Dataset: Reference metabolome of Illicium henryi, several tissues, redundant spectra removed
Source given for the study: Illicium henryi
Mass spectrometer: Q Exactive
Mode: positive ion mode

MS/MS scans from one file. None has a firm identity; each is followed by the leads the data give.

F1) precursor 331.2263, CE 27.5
m/z 195.101 intensité 6.4 = C11H15O3+
m/z 163.075 intensité 6.2 = C10H11O2+
m/z 154.062 intensité 14.2 = C8H10O3+•
m/z 137.132 intensité 17.6 = C10H17+
m/z 107.049 intensité 4.5 = C7H7O+
m/z 103.054 intensité 4.4 = C8H7+
m/z 95.086 intensité 36.6 = C7H11+
m/z 81.070 intensité 100.0 = C6H9+
m/z 79.055 intensité 10.9 = C6H7+
m/z 69.071 intensité 9.0 = C5H9+
m/z 67.055 intensité 8.7 = C5H7+
m/z 57.071 intensité 7.6 = C4H9+
Assignment: C21H31O3+; most likely C21H30O3 as [M+H]+. No structure assigned. (p = 0.85)

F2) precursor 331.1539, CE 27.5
m/z 287.127 intensité 33.8
m/z 255.101 intensité 27.8 = C16H15O3+
m/z 227.107 intensité 48.0 = C15H15O2+
m/z 195.080 intensité 60.6 = C14H11O+
m/z 189.091 intensité 25.4 = C12H13O2+
m/z 167.086 intensité 41.3 = C13H11+
m/z 165.069 intensité 24.5 = C13H9+
m/z 161.059 intensité 30.6 = C10H9O2+
m/z 151.112 intensité 39.2 = C10H15O+
m/z 151.075 intensité 93.8 = C9H11O2+
m/z 137.060 intensité 100.0 = C8H9O2+
m/z 129.070 intensité 26.5 = C10H9+
m/z 119.049 intensité 34.8 = C8H7O+
m/z 109.101 intensité 82.6 = C8H13+
m/z 109.065 intensité 39.7 = C7H9O+
m/z 95.049 intensité 46.2 = C6H7O+
m/z 93.070 intensité 28.7 = C7H9+
m/z 91.055 intensité 66.5 = C7H7+
Assignment: C19H23O5+; most likely C19H22O5 as [M+H]+. No structure assigned. (p = 0.81)

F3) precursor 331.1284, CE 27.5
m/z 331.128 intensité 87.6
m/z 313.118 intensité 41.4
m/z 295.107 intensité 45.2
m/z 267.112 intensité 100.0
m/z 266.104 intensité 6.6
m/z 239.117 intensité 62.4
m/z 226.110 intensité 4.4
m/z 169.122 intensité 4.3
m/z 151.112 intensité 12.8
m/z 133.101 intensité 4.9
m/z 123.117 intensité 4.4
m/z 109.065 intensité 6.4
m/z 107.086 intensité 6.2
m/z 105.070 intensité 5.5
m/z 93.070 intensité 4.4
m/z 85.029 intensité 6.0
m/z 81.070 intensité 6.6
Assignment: Neutral losses: H2O to 313.118, 2 H2O to 295.107, CH2O2 + H2O to 267.112. By mass alone: 151.112 C10H15O+, 109.065 C7H9O+, 107.086 C8H11+, 105.070 C8H9+, 85.029 C4H5O2+, 81.070 C6H9+. Formula candidates: C13H25NaO6P+ (score 0.15, explains 100%).

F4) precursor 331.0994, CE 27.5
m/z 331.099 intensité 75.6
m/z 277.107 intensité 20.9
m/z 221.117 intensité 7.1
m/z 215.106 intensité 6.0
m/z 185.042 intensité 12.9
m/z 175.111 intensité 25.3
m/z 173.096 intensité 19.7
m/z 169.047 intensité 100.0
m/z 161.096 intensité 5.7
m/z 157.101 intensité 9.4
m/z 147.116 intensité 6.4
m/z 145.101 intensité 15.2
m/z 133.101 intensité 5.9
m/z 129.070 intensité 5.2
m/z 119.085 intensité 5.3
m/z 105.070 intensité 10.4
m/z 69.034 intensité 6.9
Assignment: Neutral losses: C6H10O4 to 185.042, C6H10O5 to 169.047. By mass alone: 161.096 C11H13O+, 129.070 C10H9+, 119.085 C9H11+, 105.070 C8H9+, 69.034 C4H5O+.

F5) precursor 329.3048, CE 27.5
m/z 293.284 intensité 10.5 = C20H37O+
m/z 149.133 intensité 11.0 = C11H17+
m/z 137.132 intensité 8.1 = C10H17+
m/z 123.117 intensité 23.0 = C9H15+
m/z 121.101 intensité 8.3 = C9H13+
m/z 111.117 intensité 11.0 = C8H15+
m/z 109.101 intensité 50.0 = C8H13+
m/z 107.086 intensité 13.3 = C8H11+
m/z 97.101 intensité 14.8 = C7H13+
m/z 95.086 intensité 100.0 = C7H11+
m/z 93.070 intensité 16.2 = C7H9+
m/z 83.086 intensité 25.8 = C6H11+
m/z 81.070 intensité 88.9 = C6H9+
m/z 79.055 intensité 8.6 = C6H7+
m/z 69.071 intensité 49.5 = C5H9+
m/z 67.055 intensité 30.3 = C5H7+
m/z 57.071 intensité 12.9 = C4H9+
m/z 55.055 intensité 23.7 = C4H7+
Assignment: C20H41O3+; most likely C20H40O3 as [M+H]+. No structure assigned. (p = 0.76)

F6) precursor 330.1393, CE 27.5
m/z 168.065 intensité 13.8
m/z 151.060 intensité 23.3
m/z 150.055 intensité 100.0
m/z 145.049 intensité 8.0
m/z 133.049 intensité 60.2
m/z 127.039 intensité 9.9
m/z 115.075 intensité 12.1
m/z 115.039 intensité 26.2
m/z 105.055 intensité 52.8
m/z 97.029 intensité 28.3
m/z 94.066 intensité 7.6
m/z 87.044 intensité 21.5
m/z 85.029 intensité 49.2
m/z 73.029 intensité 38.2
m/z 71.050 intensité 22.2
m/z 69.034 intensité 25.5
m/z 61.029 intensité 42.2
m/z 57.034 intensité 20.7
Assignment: By mass alone: 127.039 C6H7O3+, 115.075 C6H11O2+, 115.039 C5H7O3+, 105.055 C4H9O3+, 97.029 C5H5O2+, 94.066 C6H8N+, 87.044 C4H7O2+, 85.029 C4H5O2+, 73.029 C3H5O2+, 71.050 C4H7O+, 69.034 C4H5O+.

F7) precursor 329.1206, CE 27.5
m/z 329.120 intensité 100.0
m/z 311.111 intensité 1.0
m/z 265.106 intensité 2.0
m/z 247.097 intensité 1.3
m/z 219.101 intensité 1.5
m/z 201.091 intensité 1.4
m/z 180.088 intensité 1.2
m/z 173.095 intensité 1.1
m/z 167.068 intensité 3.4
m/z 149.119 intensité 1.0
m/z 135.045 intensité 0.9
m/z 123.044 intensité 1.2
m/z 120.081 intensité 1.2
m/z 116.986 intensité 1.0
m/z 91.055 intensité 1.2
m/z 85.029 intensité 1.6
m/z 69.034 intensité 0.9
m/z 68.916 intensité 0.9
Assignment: Neutral losses: H2O to 311.111, C6H10O5 to 167.068. By mass alone: 123.044 C7H7O2+, 120.081 C8H10N+, 91.055 C7H7+, 85.029 C4H5O2+, 69.034 C4H5O+.

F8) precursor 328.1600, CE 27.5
m/z 149.081 intensité 14.2 = C6H13O4+
m/z 131.070 intensité 13.5 = C6H11O3+
m/z 113.060 intensité 6.6 = C6H9O2+
m/z 85.065 intensité 100.0 = C5H9O+
m/z 85.029 intensité 6.2 = C4H5O2+
m/z 67.055 intensité 4.5 = C5H7+
Assignment: C12H26NO9+; most likely C12H22O9 as [M+NH4]+. No structure assigned. (p = 0.90)

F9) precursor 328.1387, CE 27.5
m/z 311.112 intensité 100.0
m/z 275.091 intensité 65.5
m/z 265.107 intensité 62.7 = C14H17O5+
m/z 247.096 intensité 69.0 = C14H15O4+
m/z 219.101 intensité 28.0 = C13H15O3+
m/z 215.070 intensité 15.2 = C13H11O3+
m/z 205.086 intensité 90.0 = C12H13O3+
m/z 185.096 intensité 35.4 = C13H13O+
m/z 161.096 intensité 53.2 = C11H13O+
m/z 159.116 intensité 14.7 = C12H15+
m/z 159.080 intensité 42.3 = C11H11O+
m/z 157.101 intensité 60.5 = C12H13+
m/z 142.078 intensité 45.3 = C11H10+•
m/z 133.101 intensité 37.9 = C10H13+
m/z 131.086 intensité 36.4 = C10H11+
m/z 129.070 intensité 21.8 = C10H9+
m/z 117.070 intensité 25.1 = C9H9+
m/z 105.070 intensité 32.8 = C8H9+
Assignment: C15H22NO7+; most likely C15H18O7 as [M+NH4]+. No structure assigned. (p = 0.99)

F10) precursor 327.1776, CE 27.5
m/z 327.177 intensité 57.5 = C15H28NaO6+ precursor
m/z 309.168 intensité 6.1 = C15H26NaO5+
m/z 211.094 intensité 100.0 = C9H16NaO4+
m/z 81.070 intensité 4.7 = C6H9+
Assignment: Best ion formula, uncertain: C15H28NaO6+. (p = 0.83)

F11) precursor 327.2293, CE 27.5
m/z 327.229 intensité 100.0 = C20H32NaO2+ precursor
m/z 216.262 intensité 1.0
m/z 171.117 intensité 1.1 = C13H15+
m/z 157.101 intensité 1.3 = C12H13+
m/z 139.077 intensité 1.0
m/z 133.101 intensité 1.7 = C10H13+
m/z 107.086 intensité 1.8 = C8H11+
m/z 105.070 intensité 4.2 = C8H9+
m/z 95.086 intensité 1.3 = C7H11+
m/z 93.070 intensité 2.1 = C7H9+
m/z 91.054 intensité 2.1 = C7H7+
m/z 81.070 intensité 1.9 = C6H9+
m/z 79.055 intensité 1.4 = C6H7+
m/z 76.063 intensité 1.0
m/z 69.070 intensité 1.1 = C5H9+
m/z 68.934 intensité 1.0
Assignment: Best ion formula, uncertain: C20H32NaO2+. (p = 0.76).
Chance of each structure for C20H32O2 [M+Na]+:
  mestanolone, CC12CCC(=O)CC1CCC1C2CCC2(C)C1CCC2(C)O, p=28%
  Drostanolone, CC1CC2(C)C(CCC3C4CCC(O)C4(C)CCC32)CC1=O, p=9%
  other, p=63%

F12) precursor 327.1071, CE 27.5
m/z 165.054 intensité 22.8 = C9H9O3+
m/z 147.044 intensité 100.0 = C9H7O2+
m/z 119.049 intensité 30.1 = C8H7O+
m/z 91.055 intensité 12.1 = C7H7+
Assignment: Likely Coumaroyl Hexoside, O=C(C=Cc1ccc(O)cc1)OC1OC(CO)C(O)C(O)C1O or a close isomer (C15H18O8, [M+H]+). Class: Cinnamic acids and derivatives. (p = 0.79).
Chance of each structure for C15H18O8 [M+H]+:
  Coumaroyl Hexoside, O=C(C=Cc1ccc(O)cc1)OC1OC(CO)C(O)C(O)C1O, p=32%
  O=C(O)C=Cc1ccc(OC2OC(CO)C(O)C(O)C2O)cc1, p=7%
  O=C(C=Cc1ccccc1O)OC1OC(CO)C(O)C(O)C1O, p=4%
  O=C(C=Cc1ccc(O)cc1)OCC1OC(O)C(O)C(O)C1O, p=3%
  O=c1ccc2c(o1)CC(OC1OC(CO)C(O)C(O)C1O)C=C2, p=3%
  other, p=51%

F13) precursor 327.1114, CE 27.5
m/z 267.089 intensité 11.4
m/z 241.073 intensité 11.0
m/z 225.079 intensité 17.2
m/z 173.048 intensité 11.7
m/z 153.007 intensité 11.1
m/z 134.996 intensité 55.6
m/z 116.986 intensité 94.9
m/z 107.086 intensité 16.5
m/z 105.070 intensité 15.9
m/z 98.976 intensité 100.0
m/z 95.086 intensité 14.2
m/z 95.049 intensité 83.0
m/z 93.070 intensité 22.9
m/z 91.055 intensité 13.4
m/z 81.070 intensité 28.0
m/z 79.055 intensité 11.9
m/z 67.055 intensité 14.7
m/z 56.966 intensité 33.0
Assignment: By mass alone: 107.086 C8H11+, 105.070 C8H9+, 95.086 C7H11+, 95.049 C6H7O+, 93.070 C7H9+, 91.055 C7H7+, 81.070 C6H9+, 79.055 C6H7+, 67.055 C5H7+.

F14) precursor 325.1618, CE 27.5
m/z 325.162 intensité 100.0 = C15H26NaO6+ precursor
m/z 177.088 intensité 56.3 = C9H14NaO2+
m/z 157.047 intensité 48.7 = C5H10NaO4+
m/z 131.085 intensité 2.9
m/z 109.101 intensité 4.4 = C8H13+
m/z 107.086 intensité 4.5 = C8H11+
m/z 105.070 intensité 4.2 = C8H9+
m/z 96.019 intensité 15.3
m/z 95.086 intensité 7.3 = C7H11+
m/z 93.070 intensité 5.3 = C7H9+
m/z 91.055 intensité 3.3 = C7H7+
m/z 82.003 intensité 4.6
m/z 81.070 intensité 14.9 = C6H9+
m/z 81.032 intensité 41.4 = C3H6NaO+
m/z 79.055 intensité 3.8 = C6H7+
m/z 69.071 intensité 4.1 = C5H9+
m/z 67.055 intensité 3.0 = C5H7+
m/z 55.055 intensité 2.6 = C4H7+
Assignment: Best ion formula, uncertain: C15H26NaO6+. (p = 0.51)

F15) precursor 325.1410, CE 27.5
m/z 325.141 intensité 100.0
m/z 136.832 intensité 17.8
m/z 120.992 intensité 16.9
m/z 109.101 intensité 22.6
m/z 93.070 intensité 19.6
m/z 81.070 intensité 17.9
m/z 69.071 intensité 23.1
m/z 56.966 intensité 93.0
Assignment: By mass alone: 109.101 C8H13+, 93.070 C7H9+, 81.070 C6H9+.

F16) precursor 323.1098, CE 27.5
m/z 323.109 intensité 100.0 = C14H20NaO7+ precursor
m/z 263.101 intensité 8.1
m/z 217.097 intensité 2.1
m/z 203.081 intensité 5.8
m/z 179.106 intensité 3.4 = C11H15O2+
m/z 175.086 intensité 4.1
m/z 131.085 intensité 2.3 = C10H11+
m/z 125.060 intensité 6.2 = C7H9O2+
m/z 121.065 intensité 4.7 = C8H9O+
m/z 119.085 intensité 3.8 = C9H11+
m/z 107.086 intensité 2.2 = C8H11+
m/z 105.070 intensité 3.8 = C8H9+
m/z 97.065 intensité 10.5 = C6H9O+
m/z 95.086 intensité 3.1 = C7H11+
m/z 93.070 intensité 5.8 = C7H9+
m/z 91.054 intensité 5.7 = C7H7+
m/z 81.070 intensité 5.7 = C6H9+
m/z 79.055 intensité 6.7 = C6H7+
Assignment: Best ion formula, uncertain: C14H20NaO7+. (p = 0.68).
Chance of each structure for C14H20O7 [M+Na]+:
  Salidroside, OCC1OC(OCCc2ccc(O)cc2)C(O)C(O)C1O, p=35%
  other, p=65%

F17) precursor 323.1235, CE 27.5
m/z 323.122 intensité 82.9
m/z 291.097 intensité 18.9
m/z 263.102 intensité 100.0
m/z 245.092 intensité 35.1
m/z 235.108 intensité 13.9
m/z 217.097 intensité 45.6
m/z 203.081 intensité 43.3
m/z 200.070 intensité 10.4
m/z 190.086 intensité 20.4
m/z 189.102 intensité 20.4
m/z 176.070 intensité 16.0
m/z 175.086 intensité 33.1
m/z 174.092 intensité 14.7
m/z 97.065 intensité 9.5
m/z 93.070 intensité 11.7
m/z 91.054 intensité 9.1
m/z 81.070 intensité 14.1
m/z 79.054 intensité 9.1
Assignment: Neutral losses: CH4O to 291.097, C2H4O2 to 263.102. By mass alone: 97.065 C6H9O+, 93.070 C7H9+, 91.054 C7H7+, 81.070 C6H9+, 79.054 C6H7+.

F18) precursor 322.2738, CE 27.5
m/z 287.236 intensité 100.0 = C20H31O+
m/z 269.226 intensité 26.3 = C20H29+
m/z 217.195 intensité 16.0 = C16H25+
m/z 215.179 intensité 30.1
m/z 213.164 intensité 4.7
m/z 143.085 intensité 9.1 = C11H11+
m/z 135.117 intensité 9.7 = C10H15+
m/z 133.101 intensité 9.4 = C10H13+
m/z 131.085 intensité 16.4 = C10H11+
m/z 113.096 intensité 84.8 = C7H13O+
m/z 109.101 intensité 7.5 = C8H13+
m/z 107.086 intensité 9.6 = C8H11+
m/z 105.070 intensité 10.3 = C8H9+
m/z 95.086 intensité 13.3 = C7H11+
m/z 93.070 intensité 11.5 = C7H9+
m/z 81.071 intensité 6.4 = C6H9+
m/z 71.050 intensité 64.5 = C4H7O+
m/z 53.003 intensité 5.1 = C3HO+
Assignment: C20H36NO2+; most likely C20H32O2 as [M+NH4]+. No structure assigned. (p = 0.85)

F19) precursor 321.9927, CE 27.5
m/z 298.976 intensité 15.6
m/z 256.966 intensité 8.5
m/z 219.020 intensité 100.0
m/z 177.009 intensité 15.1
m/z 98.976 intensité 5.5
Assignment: Unknown.

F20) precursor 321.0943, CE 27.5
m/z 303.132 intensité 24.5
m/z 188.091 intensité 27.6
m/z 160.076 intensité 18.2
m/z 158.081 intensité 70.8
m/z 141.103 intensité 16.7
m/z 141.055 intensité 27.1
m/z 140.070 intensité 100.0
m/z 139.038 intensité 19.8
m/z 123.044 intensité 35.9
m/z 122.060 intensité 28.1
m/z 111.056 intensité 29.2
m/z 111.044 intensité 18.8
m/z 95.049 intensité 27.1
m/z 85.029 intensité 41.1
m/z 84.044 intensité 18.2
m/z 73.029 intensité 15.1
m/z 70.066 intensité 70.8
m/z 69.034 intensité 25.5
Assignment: By mass alone: 158.081 C7H12NO3+, 141.103 C7H13N2O+, 141.055 C7H9O3+, 123.044 C7H7O2+, 122.060 C7H8NO+, 111.056 C5H7N2O+, 111.044 C6H7O2+, 95.049 C6H7O+, 85.029 C4H5O2+, 84.044 C4H6NO+, 73.029 C3H5O2+, 70.066 C4H8N+, 69.034 C4H5O+.

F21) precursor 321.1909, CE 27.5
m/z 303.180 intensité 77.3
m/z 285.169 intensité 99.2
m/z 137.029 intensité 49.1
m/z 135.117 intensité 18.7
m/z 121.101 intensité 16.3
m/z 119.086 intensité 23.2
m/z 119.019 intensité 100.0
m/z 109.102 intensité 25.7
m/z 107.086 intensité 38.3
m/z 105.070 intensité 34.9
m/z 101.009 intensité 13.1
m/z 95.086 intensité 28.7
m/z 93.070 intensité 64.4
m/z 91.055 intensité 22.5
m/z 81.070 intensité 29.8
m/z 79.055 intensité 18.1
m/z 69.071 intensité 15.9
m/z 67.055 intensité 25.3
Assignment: Neutral losses: H2O to 303.180, 2 H2O to 285.169. By mass alone: 121.101 C9H13+, 119.086 C9H11+, 109.102 C8H13+, 107.086 C8H11+, 105.070 C8H9+, 95.086 C7H11+, 93.070 C7H9+, 91.055 C7H7+, 81.070 C6H9+, 79.055 C6H7+.

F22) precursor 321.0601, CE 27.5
m/z 321.060 intensité 10.1 = C15H13O8+ precursor
m/z 303.049 intensité 15.2
m/z 275.054 intensité 39.8 = C14H11O6+
m/z 247.060 intensité 31.8 = C13H11O5+
m/z 229.049 intensité 25.6 = C13H9O4+
m/z 201.054 intensité 14.5 = C12H9O3+
m/z 195.029 intensité 14.4 = C9H7O5+
m/z 173.060 intensité 10.2 = C11H9O2+
m/z 167.034 intensité 14.9 = C8H7O4+
m/z 153.018 intensité 100.0 = C7H5O4+
m/z 149.023 intensité 72.7 = C8H5O3+
m/z 139.039 intensité 64.8 = C7H7O3+
m/z 121.028 intensité 19.8 = C7H5O2+
m/z 111.044 intensité 20.2 = C6H7O2+
m/z 95.086 intensité 10.1
m/z 93.070 intensité 11.2 = C7H9+
m/z 83.050 intensité 9.5 = C5H7O+
m/z 81.070 intensité 8.9
Assignment: Tentatively Dihydromyricetin, O=C1c2c(O)cc(O)cc2OC(c2cc(O)c(O)c(O)c2)C1O (C15H12O8, [M+H]+). Class: Flavonoids. (p = 0.63).
Chance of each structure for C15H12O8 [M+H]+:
  Dihydromyricetin, O=C1c2c(O)cc(O)cc2OC(c2cc(O)c(O)c(O)c2)C1O, p=63%
  O=C1C(O)c2c(O)cc(O)cc2OC1c1ccc(O)c(O)c1O, p=15%
  O=C1c2c(O)cc(O)cc2OC(c2cc(O)c(O)cc2O)C1O, p=5%
  O=C1c2c(O)cc(O)cc2OC(c2c(O)cc(O)cc2O)C1O, p=5%
  other, p=12%

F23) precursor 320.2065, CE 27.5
m/z 119.085 intensité 28.9 = C9H11+
m/z 107.086 intensité 59.0 = C8H11+
m/z 105.070 intensité 72.0 = C8H9+
m/z 97.065 intensité 31.7 = C6H9O+
m/z 95.086 intensité 74.2 = C7H11+
m/z 95.049 intensité 71.4 = C6H7O+
m/z 93.070 intensité 92.5 = C7H9+
m/z 91.055 intensité 100.0 = C7H7+
m/z 83.050 intensité 45.8 = C5H7O+
m/z 81.070 intensité 92.2 = C6H9+
m/z 79.055 intensité 81.8 = C6H7+
m/z 75.045 intensité 28.6 = C3H7O2+
m/z 71.050 intensité 95.1 = C4H7O+
m/z 69.070 intensité 29.5 = C5H9+
m/z 67.055 intensité 81.1 = C5H7+
m/z 57.034 intensité 54.8 = C3H5O+
m/z 55.055 intensité 70.3 = C4H7+
m/z 53.039 intensité 25.8 = C4H5+
Assignment: C15H30NO6+; most likely C15H26O6 as [M+NH4]+. No structure assigned. (p = 0.83)

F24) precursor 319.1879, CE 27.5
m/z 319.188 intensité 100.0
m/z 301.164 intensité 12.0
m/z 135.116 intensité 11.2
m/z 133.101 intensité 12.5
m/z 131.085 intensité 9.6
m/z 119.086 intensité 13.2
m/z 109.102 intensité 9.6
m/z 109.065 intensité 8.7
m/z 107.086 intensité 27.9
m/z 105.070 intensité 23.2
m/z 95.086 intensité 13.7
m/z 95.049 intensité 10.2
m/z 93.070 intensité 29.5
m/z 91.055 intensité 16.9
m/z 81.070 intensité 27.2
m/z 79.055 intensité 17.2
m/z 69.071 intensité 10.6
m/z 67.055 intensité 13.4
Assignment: By mass alone: 133.101 C10H13+, 119.086 C9H11+, 109.102 C8H13+, 109.065 C7H9O+, 107.086 C8H11+, 105.070 C8H9+, 95.086 C7H11+, 95.049 C6H7O+, 93.070 C7H9+, 91.055 C7H7+, 81.070 C6H9+, 79.055 C6H7+.

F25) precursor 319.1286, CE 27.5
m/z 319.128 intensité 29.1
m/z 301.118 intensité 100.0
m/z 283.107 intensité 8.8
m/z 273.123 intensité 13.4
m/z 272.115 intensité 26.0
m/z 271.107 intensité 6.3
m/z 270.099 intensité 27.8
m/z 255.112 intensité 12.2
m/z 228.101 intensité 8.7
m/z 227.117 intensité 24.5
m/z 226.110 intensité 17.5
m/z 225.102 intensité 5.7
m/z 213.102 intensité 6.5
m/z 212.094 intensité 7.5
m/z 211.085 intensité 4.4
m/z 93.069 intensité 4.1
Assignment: C16H19N2O5+; most likely C16H18N2O5 as [M+H]+. No structure assigned.
